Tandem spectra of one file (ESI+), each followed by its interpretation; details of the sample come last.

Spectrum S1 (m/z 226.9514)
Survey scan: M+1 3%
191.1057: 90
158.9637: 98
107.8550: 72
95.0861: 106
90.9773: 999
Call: Probably not a sample metabolite as such: salt cluster ion, C3HO4F3Na3+. Confidence 0.97. RT 1359 s. Energy setting: 25.

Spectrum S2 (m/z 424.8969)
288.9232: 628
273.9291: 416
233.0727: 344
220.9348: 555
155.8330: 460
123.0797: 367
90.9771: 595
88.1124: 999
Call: Reads as inorganic or metal-containing ion. Confidence 0.80. The spectrum may be mixed. RT 1358 s. Energy setting: 25.

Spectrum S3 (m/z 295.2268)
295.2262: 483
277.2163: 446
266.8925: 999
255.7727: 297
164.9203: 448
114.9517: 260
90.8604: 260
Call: Best ion formula, uncertain: C18H31O3+. This scan alone may not settle the call. Some main peaks are unassigned, so the spectrum may be mixed. The spectrum may be mixed. RT 1359 s. Energy setting: 25.

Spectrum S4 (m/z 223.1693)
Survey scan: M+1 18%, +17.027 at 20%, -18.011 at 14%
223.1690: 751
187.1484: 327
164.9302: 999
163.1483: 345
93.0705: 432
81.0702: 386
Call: Losses from the precursor: 2 H2O to 187.1484, C2H4O2 to 163.1483. Main product ions: 163.1483 C12H19+, 93.0705 C7H9+, 81.0702 C6H9+. Composition C14H23O2+; not identified further. Confidence 0.93. RT 1358 s. Energy setting: 25.
Structure candidates for C14H22O2 [M+H]+, most likely first: 0.12 CC1(C)CCCC2C3CC(=O)OC3CCC21; 0.09 CC12CCC3CCCCC3(C)C1CC(=O)O2; 0.08 13-oxadispiro[4.1.57.35]pentadecan-14-one, O=C1CC2(CCCC2)CC2(CCCCC2)O1; 0.04 methyl 3-(4-methylpent-3-enyl)cyclohex-3-ene-1-carboxylate, COC(=O)C1CCC=C(CCC=C(C)C)C1; 0.03 [(6S)-6-methyl-9-tricyclo[6.2.1.02,7]undecanyl] acetate, CC(=O)OC1CC2CC1C1C(C)CCCC21; 0.64 not listed

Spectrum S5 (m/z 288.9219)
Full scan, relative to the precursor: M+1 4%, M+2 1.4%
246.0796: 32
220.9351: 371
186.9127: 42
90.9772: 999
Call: Reads as inorganic or metal-containing ion. Confidence 0.65. RT 1359 s. Energy setting: 25.

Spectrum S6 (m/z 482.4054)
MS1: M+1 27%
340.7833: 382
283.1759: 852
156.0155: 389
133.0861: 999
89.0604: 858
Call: C25H56NO7+; most likely C25H52O7 as [M+NH4]+. No structure assigned. Likely class: Organooxygen compounds. This scan alone may not settle the call. Confidence 0.92. RT 1359 s. Energy setting: 25.
Structure candidates for C25H52O7 [M+NH4]+, most likely first: 0.30 CCCCCCCCCCCCCOCCOCCOCCOCCOCCOCCO; 0.04 CCCCCCCCCCCC(C)OCCOCCOCCOCCOCCOCCO (in silico); 0.03 CC(C)CCCCCCCCCCOCCOCCOCCOCCOCCOCCO; 0.63 not listed

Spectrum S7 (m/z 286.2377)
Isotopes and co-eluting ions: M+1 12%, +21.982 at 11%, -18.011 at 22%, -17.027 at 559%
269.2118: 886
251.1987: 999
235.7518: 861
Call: Losses from the precursor: NH3 to 269.2118. Best ion formula, uncertain: C16H32NO3+. RT 1358 s. Energy setting: 25.

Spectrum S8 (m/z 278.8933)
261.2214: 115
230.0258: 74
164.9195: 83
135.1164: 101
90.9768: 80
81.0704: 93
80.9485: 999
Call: Reads as inorganic or metal-containing ion. This scan alone may not settle the call. Confidence 0.78. The spectrum may be mixed. RT 1361 s. Energy setting: 25.

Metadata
Organism or sample type: Homo sapiens
Acquired on: Thermo Q Exactive Orbitrap
Sample metadata: blank injection
This injection: material: renal cancer cells; genotype: control shRNA (shNC); method: positive ion mode; strain: RCC4; extract: methanol-chloroform lipid extraction; medium: DMEM with 10% fetal bovine serum
Title: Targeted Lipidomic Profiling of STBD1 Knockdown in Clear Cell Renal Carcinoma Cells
